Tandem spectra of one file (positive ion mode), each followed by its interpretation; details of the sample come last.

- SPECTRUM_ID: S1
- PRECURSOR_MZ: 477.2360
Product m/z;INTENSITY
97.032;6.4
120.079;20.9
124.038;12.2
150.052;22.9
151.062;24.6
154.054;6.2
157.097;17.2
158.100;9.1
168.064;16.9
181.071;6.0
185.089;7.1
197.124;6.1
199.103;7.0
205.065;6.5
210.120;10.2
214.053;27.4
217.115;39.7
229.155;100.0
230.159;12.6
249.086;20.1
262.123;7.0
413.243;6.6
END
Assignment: Ion C20H37N4O7S+, likely [M+H]+ of C20H36N4O7S; structure open. Class: Polypeptides. This scan alone may not settle the call. (p = 0.85). Elutes at 109 s.
Ranked candidates for C20H36N4O7S [M+H]+: CCC(C)C(NC(=O)C1CCCN1C(=O)C(CCS(C)=O)NC(=O)C(N)C(C)O)C(=O)O (in silico): 0.07 | CC(C)CC(NC(=O)C1CCCN1C(=O)C(CCS(C)=O)NC(=O)C(N)C(C)O)C(=O)O (in silico): 0.03 | none of these: 0.90

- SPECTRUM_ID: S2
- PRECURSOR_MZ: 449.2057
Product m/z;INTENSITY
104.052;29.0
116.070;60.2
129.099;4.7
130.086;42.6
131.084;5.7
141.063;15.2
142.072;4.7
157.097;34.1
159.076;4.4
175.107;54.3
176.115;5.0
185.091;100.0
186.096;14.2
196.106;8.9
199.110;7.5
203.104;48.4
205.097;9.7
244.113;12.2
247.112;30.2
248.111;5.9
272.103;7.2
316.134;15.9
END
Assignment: [M+H]+ of C18H32N4O7S; a weak lead is CSCCC(NC(=O)C(NC(=O)C(N)C(C)O)C(C)O)C(=O)N1CCCC1C(=O)O or something close to it. Class: Carboxylic acids and derivatives. (p = 0.59). Elutes at 112 s.
Ranked candidates for C18H32N4O7S [M+H]+: CSCCC(NC(=O)C(NC(=O)C(N)C(C)O)C(C)O)C(=O)N1CCCC1C(=O)O: 0.59 | none of these: 0.41

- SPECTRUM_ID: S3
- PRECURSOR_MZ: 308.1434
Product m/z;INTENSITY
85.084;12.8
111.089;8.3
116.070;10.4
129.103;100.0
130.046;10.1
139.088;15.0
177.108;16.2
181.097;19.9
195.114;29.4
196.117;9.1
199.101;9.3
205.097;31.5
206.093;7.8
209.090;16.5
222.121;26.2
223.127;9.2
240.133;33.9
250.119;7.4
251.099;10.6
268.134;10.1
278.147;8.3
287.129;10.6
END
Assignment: Small ions: 129.103 C6H13N2O+, 116.070 C5H10NO2+. Formula: undetermined. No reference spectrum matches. Elutes at 115 s.

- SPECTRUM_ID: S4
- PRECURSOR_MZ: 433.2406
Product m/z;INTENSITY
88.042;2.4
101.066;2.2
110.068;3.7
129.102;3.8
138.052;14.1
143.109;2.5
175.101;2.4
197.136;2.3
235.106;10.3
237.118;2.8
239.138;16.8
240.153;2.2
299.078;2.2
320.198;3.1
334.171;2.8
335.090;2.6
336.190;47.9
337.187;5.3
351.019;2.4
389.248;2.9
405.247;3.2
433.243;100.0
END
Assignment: [M+Na]+ of C20H34N4O5; a weak lead is CC(C)C(N)C(=O)NC(C(=O)N1CCCC1C(=O)N1CCCC1C(=O)O)C(C)C or something close to it. Class: Polypeptides. This scan alone may not settle the call. (p = 0.61). Elutes at 116 s.
Ranked candidates for C20H34N4O5 [M+Na]+: CC(C)C(N)C(=O)NC(C(=O)N1CCCC1C(=O)N1CCCC1C(=O)O)C(C)C: 0.61 | none of these: 0.39

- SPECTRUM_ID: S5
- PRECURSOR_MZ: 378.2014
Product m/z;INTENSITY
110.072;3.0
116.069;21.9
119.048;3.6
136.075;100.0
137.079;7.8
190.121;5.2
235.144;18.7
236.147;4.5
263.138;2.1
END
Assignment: [M+H]+ of C19H27N3O5; probably Tyr-Val-Pro, CC(C)C(NC(=O)C(N)Cc1ccc(O)cc1)C(=O)N1CCCC1C(=O)O or a near isomer. Class: Carboxylic acids and derivatives. (p = 0.79). Elutes at 118 s.
Ranked candidates for C19H27N3O5 [M+H]+: Tyr-Val-Pro, CC(C)C(NC(=O)C(N)Cc1ccc(O)cc1)C(=O)N1CCCC1C(=O)O: 0.79 | none of these: 0.21

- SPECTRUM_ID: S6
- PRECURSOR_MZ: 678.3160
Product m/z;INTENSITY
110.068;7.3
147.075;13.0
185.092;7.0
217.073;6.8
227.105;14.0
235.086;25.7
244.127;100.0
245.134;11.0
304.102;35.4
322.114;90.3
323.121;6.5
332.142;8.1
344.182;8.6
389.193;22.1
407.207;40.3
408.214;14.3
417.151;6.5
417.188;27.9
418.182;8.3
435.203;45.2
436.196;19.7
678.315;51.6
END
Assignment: Best ion formula, uncertain: C29H44N9O10+. (p = 0.61). Elutes at 119 s.

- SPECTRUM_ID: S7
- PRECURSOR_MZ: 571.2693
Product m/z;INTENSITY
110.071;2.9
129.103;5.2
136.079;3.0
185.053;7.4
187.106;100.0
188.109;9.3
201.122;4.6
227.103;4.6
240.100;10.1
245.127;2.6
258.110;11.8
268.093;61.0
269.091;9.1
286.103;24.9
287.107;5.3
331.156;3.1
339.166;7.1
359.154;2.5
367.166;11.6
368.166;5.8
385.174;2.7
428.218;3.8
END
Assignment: Peaks explained: 268.093 C11H14N3O5+, 187.106 C8H15N2O3+. Ion C24H39N6O10+, likely [M+H]+ of C24H38N6O10; structure open. (p = 0.80). Elutes at 122 s.

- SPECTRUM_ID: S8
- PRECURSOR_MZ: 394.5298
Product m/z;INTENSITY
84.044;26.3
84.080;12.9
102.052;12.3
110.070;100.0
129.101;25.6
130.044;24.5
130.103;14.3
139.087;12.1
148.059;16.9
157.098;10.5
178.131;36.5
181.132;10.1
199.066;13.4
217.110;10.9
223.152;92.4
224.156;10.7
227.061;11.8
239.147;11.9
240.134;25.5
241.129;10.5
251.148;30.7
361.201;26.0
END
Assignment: Small ions: 84.080 C5H10N+, 84.044 C4H6NO+. Often a marker: 84.044 (glutamate or glutamine fragment); isomers are possible. Formula: undetermined. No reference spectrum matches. Elutes at 125 s.

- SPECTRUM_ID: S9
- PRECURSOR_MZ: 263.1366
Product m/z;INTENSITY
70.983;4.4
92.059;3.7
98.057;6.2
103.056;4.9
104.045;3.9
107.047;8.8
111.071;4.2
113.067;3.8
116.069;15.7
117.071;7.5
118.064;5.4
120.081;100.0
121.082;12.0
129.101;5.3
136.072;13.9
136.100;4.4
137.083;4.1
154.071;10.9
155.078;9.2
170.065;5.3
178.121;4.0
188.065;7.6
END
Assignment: Ion C14H19N2O3+, likely [M+H]+ of C14H18N2O3; structure open. This scan alone may not settle the call. (p = 0.85). Elutes at 125 s.

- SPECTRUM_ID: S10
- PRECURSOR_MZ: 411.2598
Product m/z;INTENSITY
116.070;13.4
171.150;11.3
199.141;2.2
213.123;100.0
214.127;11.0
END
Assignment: [M+H]+ of C20H34N4O5; probably CC(C)C(N)C(=O)NC(C(=O)N1CCCC1C(=O)N1CCCC1C(=O)O)C(C)C or a near isomer. Class: Polypeptides. (p = 0.78). Elutes at 139 s.
Ranked candidates for C20H34N4O5 [M+H]+: CC(C)C(N)C(=O)NC(C(=O)N1CCCC1C(=O)N1CCCC1C(=O)O)C(C)C: 0.78 | none of these: 0.22

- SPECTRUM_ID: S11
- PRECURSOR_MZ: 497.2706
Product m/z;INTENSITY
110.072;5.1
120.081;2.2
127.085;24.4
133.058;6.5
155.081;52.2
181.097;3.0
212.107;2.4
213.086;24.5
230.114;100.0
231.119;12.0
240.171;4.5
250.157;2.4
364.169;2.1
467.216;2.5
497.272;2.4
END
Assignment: [M+H]+ of C22H36N6O7; a weak lead is CCC(C)C(NC(=O)C1CCCN1C(=O)CN)C(=O)N1CCCC1C(=O)NC(CC(N)=O)C(=O)O or something close to it. Class: Polypeptides. (p = 0.52). Elutes at 140 s.
Ranked candidates for C22H36N6O7 [M+H]+: CCC(C)C(NC(=O)C1CCCN1C(=O)CN)C(=O)N1CCCC1C(=O)NC(CC(N)=O)C(=O)O: 0.30 | CC(C)CC(NC(=O)C1CCCN1C(=O)CN)C(=O)N1CCCC1C(=O)NC(CC(N)=O)C(=O)O (in silico): 0.10 | none of these: 0.60

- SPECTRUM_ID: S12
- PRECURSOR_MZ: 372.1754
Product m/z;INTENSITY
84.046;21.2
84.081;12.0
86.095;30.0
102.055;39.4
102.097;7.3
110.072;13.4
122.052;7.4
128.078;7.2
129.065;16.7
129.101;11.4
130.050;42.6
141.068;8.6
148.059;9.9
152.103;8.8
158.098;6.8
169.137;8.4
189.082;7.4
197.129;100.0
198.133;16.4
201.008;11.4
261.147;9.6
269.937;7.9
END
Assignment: Best ion formula, uncertain: C16H26N3O7+. This scan alone may not settle the call. (p = 0.69). Elutes at 140 s.

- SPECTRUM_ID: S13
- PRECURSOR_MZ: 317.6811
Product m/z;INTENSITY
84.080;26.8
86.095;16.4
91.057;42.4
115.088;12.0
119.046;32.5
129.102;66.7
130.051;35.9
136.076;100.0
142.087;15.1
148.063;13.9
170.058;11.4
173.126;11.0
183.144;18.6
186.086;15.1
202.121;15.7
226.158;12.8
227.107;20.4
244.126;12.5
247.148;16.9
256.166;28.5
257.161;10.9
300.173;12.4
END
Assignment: Small ions: 86.095 C5H12N+, 84.080 C5H10N+. Often a marker: 86.095 (leucine or isoleucine immonium), 84.080 (lysine or pipecolate immonium); isomers are possible. Formula: undetermined. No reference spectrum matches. Elutes at 140 s.

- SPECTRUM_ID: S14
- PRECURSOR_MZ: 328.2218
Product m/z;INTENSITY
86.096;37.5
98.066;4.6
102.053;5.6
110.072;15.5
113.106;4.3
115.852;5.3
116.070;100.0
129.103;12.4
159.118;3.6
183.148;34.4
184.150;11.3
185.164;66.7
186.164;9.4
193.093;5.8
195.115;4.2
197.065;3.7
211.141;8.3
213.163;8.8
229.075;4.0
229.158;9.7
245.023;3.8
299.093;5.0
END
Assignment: [M+H]+ of C16H29N3O4; a weak lead is Ile-Val-Pro, CCC(C)C(N)C(=O)NC(C(=O)N1CCCC1C(=O)O)C(C)C or something close to it. Class: Carboxylic acids and derivatives. (p = 0.52). Elutes at 143 s.
Ranked candidates for C16H29N3O4 [M+H]+: Val-Leu-Pro, CC(C)CC(NC(=O)C(N)C(C)C)C(=O)N1CCCC1C(=O)O: 0.29 | Val-Ile-Pro, CCC(C)C(NC(=O)C(N)C(C)C)C(=O)N1CCCC1C(=O)O: 0.15 | Ile-Val-Pro, CCC(C)C(N)C(=O)NC(C(=O)N1CCCC1C(=O)O)C(C)C: 0.03 | Leu-Val-Pro, CC(C)CC(N)C(=O)NC(C(=O)N1CCCC1C(=O)O)C(C)C: 0.03 | none of these: 0.50

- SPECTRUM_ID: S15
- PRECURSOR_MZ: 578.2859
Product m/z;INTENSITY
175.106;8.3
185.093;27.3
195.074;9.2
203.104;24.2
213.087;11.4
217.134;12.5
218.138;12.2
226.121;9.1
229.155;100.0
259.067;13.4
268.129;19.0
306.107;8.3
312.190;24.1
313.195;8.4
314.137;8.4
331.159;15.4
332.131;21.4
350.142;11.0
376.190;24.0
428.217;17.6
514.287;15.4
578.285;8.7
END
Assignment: Ion C24H44N5O9S+, likely [M+H]+ of C24H43N5O9S; structure open. (p = 0.83). Elutes at 143 s.

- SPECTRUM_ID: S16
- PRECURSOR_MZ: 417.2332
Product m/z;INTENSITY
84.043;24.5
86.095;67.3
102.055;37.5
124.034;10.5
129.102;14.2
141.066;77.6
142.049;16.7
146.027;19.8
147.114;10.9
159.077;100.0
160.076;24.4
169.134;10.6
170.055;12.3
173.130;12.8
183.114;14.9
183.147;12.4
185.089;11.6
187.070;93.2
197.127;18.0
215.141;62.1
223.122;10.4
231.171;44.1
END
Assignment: Ion C18H33N4O7+, likely [M+H]+ of C18H32N4O7; structure open. (p = 0.81). Elutes at 148 s.

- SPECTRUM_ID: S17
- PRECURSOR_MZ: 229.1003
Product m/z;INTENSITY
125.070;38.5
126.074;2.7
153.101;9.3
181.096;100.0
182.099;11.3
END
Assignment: Precursor loses CH4S to 181.096. [M+H]+ of C10H16N2O2S; a weak lead is cyclo(methionylpropyl), CSCCC1NC(=O)C2CCCN2C1=O or something close to it. (p = 0.60). Elutes at 151 s.
Ranked candidates for C10H16N2O2S [M+H]+: cyclo(methionylpropyl), CSCCC1NC(=O)C2CCCN2C1=O: 0.60 | none of these: 0.40

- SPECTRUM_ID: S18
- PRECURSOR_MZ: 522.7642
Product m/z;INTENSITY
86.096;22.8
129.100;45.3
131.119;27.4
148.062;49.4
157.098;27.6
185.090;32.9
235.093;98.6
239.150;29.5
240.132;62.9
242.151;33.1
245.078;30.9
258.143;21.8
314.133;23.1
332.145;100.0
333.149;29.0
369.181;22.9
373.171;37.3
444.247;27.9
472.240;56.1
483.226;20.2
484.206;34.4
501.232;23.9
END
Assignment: Small ions: 131.119 C6H15N2O+, 86.096 C5H12N+. Often a marker: 86.096 (leucine or isoleucine immonium); isomers are possible. Formula: undetermined. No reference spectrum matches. Elutes at 153 s.

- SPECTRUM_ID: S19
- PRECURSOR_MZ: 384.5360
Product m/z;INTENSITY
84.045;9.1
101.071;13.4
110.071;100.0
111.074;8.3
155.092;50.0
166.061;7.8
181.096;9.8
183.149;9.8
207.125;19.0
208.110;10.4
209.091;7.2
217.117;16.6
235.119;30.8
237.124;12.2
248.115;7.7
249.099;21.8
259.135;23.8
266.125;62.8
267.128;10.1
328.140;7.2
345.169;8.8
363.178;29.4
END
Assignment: Small ions: 101.071 C4H9N2O+, 84.045 C4H6NO+. Formula: undetermined. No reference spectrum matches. Elutes at 154 s.

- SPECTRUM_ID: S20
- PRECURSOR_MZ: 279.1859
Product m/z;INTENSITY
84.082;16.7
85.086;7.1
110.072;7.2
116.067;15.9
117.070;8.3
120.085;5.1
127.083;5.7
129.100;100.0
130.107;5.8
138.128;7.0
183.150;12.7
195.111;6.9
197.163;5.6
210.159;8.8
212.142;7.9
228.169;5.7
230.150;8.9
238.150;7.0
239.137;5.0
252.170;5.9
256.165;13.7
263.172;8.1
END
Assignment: Small ions: 138.128 C9H16N+, 117.070 C9H9+, 84.082 C5H10N+. Often a marker: 84.082 (lysine or pipecolate immonium); isomers are possible. Formula: undetermined. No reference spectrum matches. Elutes at 155 s.

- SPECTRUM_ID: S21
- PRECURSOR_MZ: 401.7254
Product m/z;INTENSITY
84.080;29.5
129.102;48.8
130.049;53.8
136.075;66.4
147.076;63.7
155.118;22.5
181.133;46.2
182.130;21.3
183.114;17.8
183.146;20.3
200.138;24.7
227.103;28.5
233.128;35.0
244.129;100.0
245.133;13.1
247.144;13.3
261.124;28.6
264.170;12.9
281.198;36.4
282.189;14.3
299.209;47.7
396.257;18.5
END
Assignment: Small ions: 155.118 C8H15N2O+, 84.080 C5H10N+. Often a marker: 84.080 (lysine or pipecolate immonium); isomers are possible. Formula: undetermined. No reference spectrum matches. Elutes at 157 s.

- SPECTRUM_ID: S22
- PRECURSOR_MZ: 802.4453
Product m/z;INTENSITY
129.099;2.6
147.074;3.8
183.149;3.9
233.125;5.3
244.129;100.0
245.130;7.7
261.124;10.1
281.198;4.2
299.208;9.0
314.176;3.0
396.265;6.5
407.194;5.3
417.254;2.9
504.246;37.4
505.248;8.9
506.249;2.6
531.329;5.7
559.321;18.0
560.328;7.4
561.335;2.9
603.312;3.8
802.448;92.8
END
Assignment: [M+H]+ of C38H59N9O10; a weak lead is CC(NC(=O)C(N)CCCCN)C(=O)NC(C(=O)N1CCCC1C(=O)NC(Cc1ccc(O)cc1)C(=O)N1CCCC1C(=O)NC(CCC(N)=O)C(=O)O)C(C)C or something close to it. Class: Carboxylic acids and derivatives. (p = 0.52). Elutes at 158 s.
Ranked candidates for C38H59N9O10 [M+H]+: CC(NC(=O)C(N)CCCCN)C(=O)NC(C(=O)N1CCCC1C(=O)NC(Cc1ccc(O)cc1)C(=O)N1CCCC1C(=O)NC(CCC(N)=O)C(=O)O)C(C)C: 0.52 | CC(N)C(=O)NC(CCCCN)C(=O)NC(C(=O)N1CCCC1C(=O)NC(Cc1ccc(O)cc1)C(=O)N1CCCC1C(=O)NC(CCC(N)=O)C(=O)O)C(C)C (in silico): 0.04 | none of these: 0.44

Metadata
Organism or sample type: Staphylococcus aureus
Acquired on: impact
Method: positive polarity, MS2
Time: 0.75 h
Strain: D592
Medium: RPMI + 10% LB
Dataset: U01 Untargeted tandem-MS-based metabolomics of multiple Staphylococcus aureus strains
